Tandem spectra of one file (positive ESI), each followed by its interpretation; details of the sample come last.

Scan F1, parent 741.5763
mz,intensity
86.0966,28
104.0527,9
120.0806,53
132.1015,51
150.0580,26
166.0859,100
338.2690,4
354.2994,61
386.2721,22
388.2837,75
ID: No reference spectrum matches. No confident formula. Fragments with one fitting formula: 120.0806 C8H10N+, 86.0966 C5H12N+. Eluted at 15.0 min.

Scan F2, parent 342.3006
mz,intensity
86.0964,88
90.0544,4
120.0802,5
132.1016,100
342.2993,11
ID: [M+H]+ of C20H39NO3; a weak lead is 2-(tetradecanoylamino)hexanoic acid, CCCCCCCCCCCCCC(=O)NC(CCCC)C(=O)O or something close to it. Class: Carboxylic acids and derivatives. Eluted at 15.0 min.
Peaks: m/z 342.2993 C20H40NO3+ (precursor); m/z 132.1016 C6H14NO2+; m/z 120.0802 C8H10N+; m/z 90.0544 C3H8NO2+; m/z 86.0964 C5H12N+
Structure candidates for C20H39NO3 [M+H]+, most likely first: Leu-C14:0, CCCCCCCCCCCCCC(=O)NC(CC(C)C)C(=O)O 30%; 2-(tetradecanoylamino)hexanoic acid, CCCCCCCCCCCCCC(=O)NC(CCCC)C(=O)O 20%; 3-methyl-2-(tetradecanoylamino)pentanoic acid, CCCCCCCCCCCCCC(=O)NC(C(=O)O)C(C)CC 6%; not listed 44%

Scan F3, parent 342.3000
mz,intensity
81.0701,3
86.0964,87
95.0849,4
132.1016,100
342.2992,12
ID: C20H40NO3+; most likely C20H39NO3 as [M+H]+. No structure assigned. Class: Carboxylic acids and derivatives. Eluted at 15.0 min.
Peaks: m/z 342.2992 C20H40NO3+ (precursor); m/z 132.1016 C6H14NO2+; m/z 95.0849 C7H11+; m/z 86.0964 C5H12N+
Structure candidates for C20H39NO3 [M+H]+, most likely first: Leu-C14:0, CCCCCCCCCCCCCC(=O)NC(CC(C)C)C(=O)O 20%; not listed 80%

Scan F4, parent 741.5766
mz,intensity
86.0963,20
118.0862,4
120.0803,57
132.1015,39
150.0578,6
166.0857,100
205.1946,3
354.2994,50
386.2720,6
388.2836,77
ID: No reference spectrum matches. Formula candidates: C45H77N2O6+ (91% of fragment height). Fragments with one fitting formula: 120.0803 C8H10N+, 86.0963 C5H12N+. Eluted at 15.0 min.

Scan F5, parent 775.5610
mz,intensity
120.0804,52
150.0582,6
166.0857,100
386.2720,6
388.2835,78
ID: C48H75N2O6+; most likely C24H37NO3 as [2M+H]+. No structure assigned. This ion alone may not settle the call. Eluted at 15.1 min.
Peaks: m/z 388.2835 C24H38NO3+; m/z 166.0857 C9H12NO2+; m/z 120.0804 C8H10N+

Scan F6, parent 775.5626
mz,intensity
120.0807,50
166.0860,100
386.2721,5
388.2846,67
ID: C48H75N2O6+; most likely C24H37NO3 as [2M+H]+. No structure assigned. This ion alone may not settle the call. Eluted at 15.1 min.
Peaks: m/z 388.2846 C24H38NO3+; m/z 166.0860 C9H12NO2+; m/z 120.0807 C8H10N+

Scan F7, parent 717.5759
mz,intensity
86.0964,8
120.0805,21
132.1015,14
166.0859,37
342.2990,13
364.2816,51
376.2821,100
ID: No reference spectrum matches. No confident formula. Fragments with one fitting formula: 120.0805 C8H10N+, 86.0964 C5H12N+. Eluted at 15.2 min.

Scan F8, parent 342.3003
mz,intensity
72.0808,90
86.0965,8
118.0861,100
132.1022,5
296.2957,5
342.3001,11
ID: [M+H]+ of C20H39NO3; a weak lead is 2-(pentadecanoylamino)pentanoic acid, CCCCCCCCCCCCCCC(=O)NC(CCC)C(=O)O or something close to it. Class: Carboxylic acids and derivatives. Eluted at 15.5 min.
Peaks: m/z 342.3001 C20H40NO3+ (precursor); m/z 296.2957 C19H38NO+ (loss of CH2O2); m/z 132.1022 C6H14NO2+; m/z 118.0861 C5H12NO2+; m/z 86.0965 C5H12N+; m/z 72.0808 C4H10N+
Structure candidates for C20H39NO3 [M+H]+, most likely first: 2-(pentadecanoylamino)pentanoic acid, CCCCCCCCCCCCCCC(=O)NC(CCC)C(=O)O 35%; not listed 65%

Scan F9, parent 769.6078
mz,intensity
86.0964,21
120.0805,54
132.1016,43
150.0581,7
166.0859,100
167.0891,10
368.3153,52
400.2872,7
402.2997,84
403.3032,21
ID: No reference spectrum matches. No confident formula. Fragments with one fitting formula: 132.1016 C6H14NO2+, 120.0805 C8H10N+, 86.0964 C5H12N+. Eluted at 15.6 min.

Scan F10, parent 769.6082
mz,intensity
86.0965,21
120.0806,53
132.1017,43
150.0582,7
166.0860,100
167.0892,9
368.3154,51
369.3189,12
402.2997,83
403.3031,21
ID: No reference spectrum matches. No confident formula. Fragments with one fitting formula: 132.1017 C6H14NO2+, 120.0806 C8H10N+, 86.0965 C5H12N+. Eluted at 15.6 min.

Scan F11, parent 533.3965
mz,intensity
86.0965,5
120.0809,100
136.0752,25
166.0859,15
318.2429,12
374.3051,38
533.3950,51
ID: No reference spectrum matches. Formula candidates: C31H53N2O5+ (100% of fragment height). Fragments with one fitting formula: 120.0809 C8H10N+. Eluted at 15.9 min.

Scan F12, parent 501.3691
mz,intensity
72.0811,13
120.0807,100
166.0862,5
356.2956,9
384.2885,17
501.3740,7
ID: C30H49N2O4+; most likely C30H48N2O4 as [M+H]+. No structure assigned. Class: Carboxylic acids and derivatives. A better scan would help confirm this. Eluted at 15.9 min.
Peaks: m/z 501.3740 C30H49N2O4+ (precursor); m/z 384.2885 C25H38NO2+; m/z 356.2956 C24H38NO+; m/z 166.0862 C9H12NO2+; m/z 120.0807 C8H10N+; m/z 72.0811 C4H10N+

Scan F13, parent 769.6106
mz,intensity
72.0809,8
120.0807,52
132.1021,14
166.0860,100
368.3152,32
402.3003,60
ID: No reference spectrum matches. No confident formula. Fragments with one fitting formula: 132.1021 C6H14NO2+, 120.0807 C8H10N+, 72.0809 C4H10N+. Eluted at 15.9 min.

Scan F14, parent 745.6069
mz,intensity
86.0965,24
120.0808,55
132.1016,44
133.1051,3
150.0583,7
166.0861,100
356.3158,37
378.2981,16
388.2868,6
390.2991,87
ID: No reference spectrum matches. No confident formula. Fragments with one fitting formula: 132.1016 C6H14NO2+, 120.0808 C8H10N+, 86.0965 C5H12N+. Eluted at 16.0 min.

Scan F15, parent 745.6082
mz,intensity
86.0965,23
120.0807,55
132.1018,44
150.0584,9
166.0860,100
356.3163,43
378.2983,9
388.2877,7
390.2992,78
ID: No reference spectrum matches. Formula candidates: C45H81N2O6+ (89% of fragment height). Fragments with one fitting formula: 132.1018 C6H14NO2+, 120.0807 C8H10N+, 86.0965 C5H12N+. Eluted at 16.0 min.

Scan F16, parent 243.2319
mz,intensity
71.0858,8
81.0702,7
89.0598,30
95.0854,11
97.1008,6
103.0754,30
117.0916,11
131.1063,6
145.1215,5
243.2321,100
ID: Likely Pentadecanoic acid, CCCCCCCCCCCCCCC(=O)O or a close isomer (C15H30O2, [M+H]+). Class: Fatty Acyls. Eluted at 16.0 min.
Peaks: m/z 243.2321 C15H31O2+ (precursor); m/z 145.1215 C8H17O2+ (loss of C7H14); m/z 131.1063 C7H15O2+; m/z 117.0916 C6H13O2+; m/z 103.0754 C5H11O2+; m/z 97.1008 C7H13+; m/z 95.0854 C7H11+; m/z 81.0702 C6H9+; m/z 71.0858 C5H11+
Structure candidates for C15H30O2 [M+H]+, most likely first: Pentadecanoic acid, CCCCCCCCCCCCCCC(=O)O 39%; Methyl tetradecanoate, CCCCCCCCCCCCCC(=O)OC 7%; not listed 54%

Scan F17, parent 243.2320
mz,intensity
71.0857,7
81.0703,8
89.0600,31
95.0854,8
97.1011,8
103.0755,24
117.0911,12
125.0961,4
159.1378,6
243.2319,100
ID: Likely Pentadecanoic acid, CCCCCCCCCCCCCCC(=O)O or a close isomer (C15H30O2, [M+H]+). Class: Fatty Acyls. Eluted at 16.1 min.
Peaks: m/z 243.2319 C15H31O2+ (precursor); m/z 159.1378 C9H19O2+ (loss of C6H12); m/z 125.0961 C8H13O+; m/z 117.0911 C6H13O2+; m/z 103.0755 C5H11O2+; m/z 97.1011 C7H13+; m/z 95.0854 C7H11+; m/z 81.0703 C6H9+; m/z 71.0857 C5H11+
Structure candidates for C15H30O2 [M+H]+, most likely first: Pentadecanoic acid, CCCCCCCCCCCCCCC(=O)O 38%; Methyl tetradecanoate, CCCCCCCCCCCCCC(=O)OC 7%; not listed 55%

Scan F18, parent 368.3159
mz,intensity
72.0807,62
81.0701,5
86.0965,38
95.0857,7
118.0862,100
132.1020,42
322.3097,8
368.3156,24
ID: A weak lead: FA 16:1 amide of leucine, C22H41NO3, [M+H]+. Eluted at 16.1 min.
Peaks: m/z 368.3156 C22H42NO3+ (precursor); m/z 322.3097 C21H40NO+ (loss of CH2O2); m/z 132.1020 C6H14NO2+; m/z 118.0862 C5H12NO2+; m/z 95.0857 C7H11+; m/z 86.0965 C5H12N+; m/z 81.0701 C6H9+; m/z 72.0807 C4H10N+

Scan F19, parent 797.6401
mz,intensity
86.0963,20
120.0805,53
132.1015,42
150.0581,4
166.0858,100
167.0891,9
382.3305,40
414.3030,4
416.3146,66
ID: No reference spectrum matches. No confident formula. Fragments with one fitting formula: 120.0805 C8H10N+, 86.0963 C5H12N+. Eluted at 16.3 min.

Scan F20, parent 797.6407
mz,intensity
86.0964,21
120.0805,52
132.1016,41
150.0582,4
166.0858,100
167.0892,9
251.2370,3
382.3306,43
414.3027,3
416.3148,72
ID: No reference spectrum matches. No confident formula. Fragments with one fitting formula: 132.1016 C6H14NO2+, 120.0805 C8H10N+, 86.0964 C5H12N+. Eluted at 16.3 min.

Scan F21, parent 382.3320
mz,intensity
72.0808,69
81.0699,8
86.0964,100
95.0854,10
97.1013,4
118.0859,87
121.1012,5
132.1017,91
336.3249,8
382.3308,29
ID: A weak lead: FA 17:1 amide of leucine, C23H43NO3, [M+H]+. Eluted at 16.5 min.
Peaks: m/z 382.3308 C23H44NO3+ (precursor); m/z 336.3249 C22H42NO+ (loss of CH2O2); m/z 132.1017 C6H14NO2+; m/z 121.1012 C9H13+; m/z 118.0859 C5H12NO2+; m/z 97.1013 C7H13+; m/z 95.0854 C7H11+; m/z 86.0964 C5H12N+; m/z 81.0699 C6H9+; m/z 72.0808 C4H10N+

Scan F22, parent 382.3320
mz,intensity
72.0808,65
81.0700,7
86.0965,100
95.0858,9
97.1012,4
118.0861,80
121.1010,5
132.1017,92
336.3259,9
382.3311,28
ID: A weak lead: FA 17:1 amide of leucine, C23H43NO3, [M+H]+. Eluted at 16.5 min.
Peaks: m/z 382.3311 C23H44NO3+ (precursor); m/z 336.3259 C22H42NO+ (loss of CH2O2); m/z 132.1017 C6H14NO2+; m/z 121.1010 C9H13+; m/z 118.0861 C5H12NO2+; m/z 97.1012 C7H13+; m/z 95.0858 C7H11+; m/z 86.0965 C5H12N+; m/z 81.0700 C6H9+; m/z 72.0808 C4H10N+

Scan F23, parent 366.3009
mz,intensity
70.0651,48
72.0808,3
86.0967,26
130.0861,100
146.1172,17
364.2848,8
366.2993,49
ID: C22H40NO3+; most likely C22H39NO3 as [M+H]+. No structure assigned. Eluted at 16.5 min.
Peaks: m/z 366.2993 C22H40NO3+ (precursor); m/z 146.1172 C7H16NO2+; m/z 130.0861 C6H12NO2+; m/z 86.0967 C5H12N+; m/z 70.0651 C4H8N+
Structure candidates for C22H39NO3 [M+H]+, most likely first: CCCCCCC=CCCCCCCCC(=O)N1CCCC1C(=O)OC (in silico) 15%; not listed 85%

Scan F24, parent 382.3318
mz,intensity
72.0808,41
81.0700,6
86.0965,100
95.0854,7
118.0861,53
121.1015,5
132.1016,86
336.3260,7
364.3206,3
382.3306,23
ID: A weak lead: FA 17:1 amide of leucine, C23H43NO3, [M+H]+. Eluted at 16.6 min.
Peaks: m/z 382.3306 C23H44NO3+ (precursor); m/z 336.3260 C22H42NO+ (loss of CH2O2); m/z 132.1016 C6H14NO2+; m/z 121.1015 C9H13+; m/z 118.0861 C5H12NO2+; m/z 95.0854 C7H11+; m/z 86.0965 C5H12N+; m/z 81.0700 C6H9+; m/z 72.0808 C4H10N+

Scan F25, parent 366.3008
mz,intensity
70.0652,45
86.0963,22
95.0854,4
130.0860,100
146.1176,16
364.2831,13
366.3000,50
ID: C22H40NO3+; most likely C22H39NO3 as [M+H]+. No structure assigned. Eluted at 16.6 min.
Peaks: m/z 366.3000 C22H40NO3+ (precursor); m/z 146.1176 C7H16NO2+; m/z 130.0860 C6H12NO2+; m/z 86.0963 C5H12N+; m/z 70.0652 C4H8N+
Structure candidates for C22H39NO3 [M+H]+, most likely first: CCCCCCC=CCCCCCCCC(=O)N1CCCC1C(=O)OC (in silico) 15%; not listed 85%

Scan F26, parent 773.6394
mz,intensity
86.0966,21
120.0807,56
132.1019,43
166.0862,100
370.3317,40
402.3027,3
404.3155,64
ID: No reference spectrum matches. No confident formula. Fragments with one fitting formula: 132.1019 C6H14NO2+, 120.0807 C8H10N+, 86.0966 C5H12N+. Eluted at 16.7 min.

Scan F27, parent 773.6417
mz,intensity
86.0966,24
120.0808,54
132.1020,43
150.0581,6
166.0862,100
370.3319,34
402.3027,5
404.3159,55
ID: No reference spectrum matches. No confident formula. Fragments with one fitting formula: 132.1020 C6H14NO2+, 120.0808 C8H10N+, 86.0966 C5H12N+. Eluted at 16.7 min.

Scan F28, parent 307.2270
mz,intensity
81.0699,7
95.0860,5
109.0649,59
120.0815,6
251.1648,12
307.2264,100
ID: Ion formula probably C19H31O3+. Eluted at 16.8 min.
Peaks: m/z 307.2264 C19H31O3+ (precursor); m/z 251.1648 C15H23O3+ (loss of C4H8); m/z 109.0649 C7H9O+; m/z 95.0860 C7H11+; m/z 81.0699 C6H9+

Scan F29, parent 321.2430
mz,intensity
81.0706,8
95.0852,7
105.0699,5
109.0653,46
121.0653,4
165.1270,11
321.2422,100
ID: C20H33O3+; most likely C20H32O3 as [M+H]+. No structure assigned. Eluted at 16.9 min.
Peaks: m/z 321.2422 C20H33O3+ (precursor); m/z 165.1270 C11H17O+; m/z 121.0653 C8H9O+; m/z 109.0653 C7H9O+; m/z 105.0699 C8H9+; m/z 95.0852 C7H11+; m/z 81.0706 C6H9+

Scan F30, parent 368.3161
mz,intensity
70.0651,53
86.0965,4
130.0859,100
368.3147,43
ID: [M+H]+ of C22H41NO3; a weak lead is methyl (2S)-1-hexadecanoylpyrrolidine-2-carboxylate, CCCCCCCCCCCCCCCC(=O)N1CCCC1C(=O)OC or something close to it. Eluted at 17.3 min.
Peaks: m/z 368.3147 C22H42NO3+ (precursor); m/z 130.0859 C6H12NO2+; m/z 86.0965 C5H12N+; m/z 70.0651 C4H8N+
Structure candidates for C22H41NO3 [M+H]+, most likely first: methyl (2S)-1-hexadecanoylpyrrolidine-2-carboxylate, CCCCCCCCCCCCCCCC(=O)N1CCCC1C(=O)OC 42%; not listed 58%

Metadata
Sample origin: Pseudoalteromonas
Instrument: impact II
Preparation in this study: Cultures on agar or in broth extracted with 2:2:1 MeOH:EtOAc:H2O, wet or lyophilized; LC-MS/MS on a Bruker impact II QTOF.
This injection: medium: agar; strain: Cnat-2-18; extract: Wet
Project: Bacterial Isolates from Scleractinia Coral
